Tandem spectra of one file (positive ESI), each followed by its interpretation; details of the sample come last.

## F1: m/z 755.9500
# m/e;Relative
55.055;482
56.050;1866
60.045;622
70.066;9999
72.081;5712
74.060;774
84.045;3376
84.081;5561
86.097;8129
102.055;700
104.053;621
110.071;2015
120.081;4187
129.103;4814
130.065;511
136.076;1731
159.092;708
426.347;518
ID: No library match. No confident formula. Low-mass fragments fit 159.092 C10H11N2+, 136.076 C8H10NO+, 130.065 C9H8N+, 129.103 C6H13N2O+, 120.081 C8H10N+, 110.071 C5H8N3+, 102.055 C4H8NO2+, 86.097 C5H12N+, 84.081 C5H10N+, 84.045 C4H6NO+, 74.060 C3H8NO+, 72.081 C4H10N+, 70.066 C4H8N+, 60.045 C2H6NO+, 56.050 C3H6N+. Often a marker: 136.076 (tyrosine immonium), 120.081 (phenylalanine immonium), 110.071 (histidine immonium); isomers are possible. Eluted at 4.9 min.

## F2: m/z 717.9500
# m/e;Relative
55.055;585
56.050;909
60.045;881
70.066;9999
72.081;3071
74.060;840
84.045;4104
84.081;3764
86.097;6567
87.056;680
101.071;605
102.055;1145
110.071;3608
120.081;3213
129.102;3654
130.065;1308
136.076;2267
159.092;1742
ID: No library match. No confident formula. Low-mass fragments fit 159.092 C10H11N2+, 136.076 C8H10NO+, 130.065 C9H8N+, 129.102 C6H13N2O+, 120.081 C8H10N+, 110.071 C5H8N3+, 102.055 C4H8NO2+, 101.071 C4H9N2O+, 87.056 C3H7N2O+, 86.097 C5H12N+, 84.081 C5H10N+, 84.045 C4H6NO+, 74.060 C3H8NO+, 72.081 C4H10N+, 70.066 C4H8N+, 60.045 C2H6NO+, 56.050 C3H6N+, 55.055 C4H7+. Often a marker: 159.092 (tryptophan immonium), 136.076 (tyrosine immonium), 120.081 (phenylalanine immonium); isomers are possible. Eluted at 4.5 min.

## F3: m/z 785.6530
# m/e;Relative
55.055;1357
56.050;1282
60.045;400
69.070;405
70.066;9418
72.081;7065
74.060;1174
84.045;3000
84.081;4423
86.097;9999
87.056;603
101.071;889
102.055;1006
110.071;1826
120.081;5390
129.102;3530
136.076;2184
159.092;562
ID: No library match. No confident formula. Low-mass fragments fit 159.092 C10H11N2+, 136.076 C8H10NO+, 129.102 C6H13N2O+, 120.081 C8H10N+, 110.071 C5H8N3+, 102.055 C4H8NO2+, 101.071 C4H9N2O+, 87.056 C3H7N2O+, 86.097 C5H12N+, 84.081 C5H10N+, 84.045 C4H6NO+, 74.060 C3H8NO+, 72.081 C4H10N+, 70.066 C4H8N+, 56.050 C3H6N+, 55.055 C4H7+. Often a marker: 136.076 (tyrosine immonium), 120.081 (phenylalanine immonium), 110.071 (histidine immonium); isomers are possible. Eluted at 4.9 min.

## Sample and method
Organism: Mus musculus
Instrument: Q Exactive
Preparation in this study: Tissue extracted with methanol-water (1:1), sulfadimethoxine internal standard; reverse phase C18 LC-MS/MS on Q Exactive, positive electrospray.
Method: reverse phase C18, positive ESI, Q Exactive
Material: liver
Extract: methanol-water (1:1)
Study: ABX 3D Mouse Plates 1-16
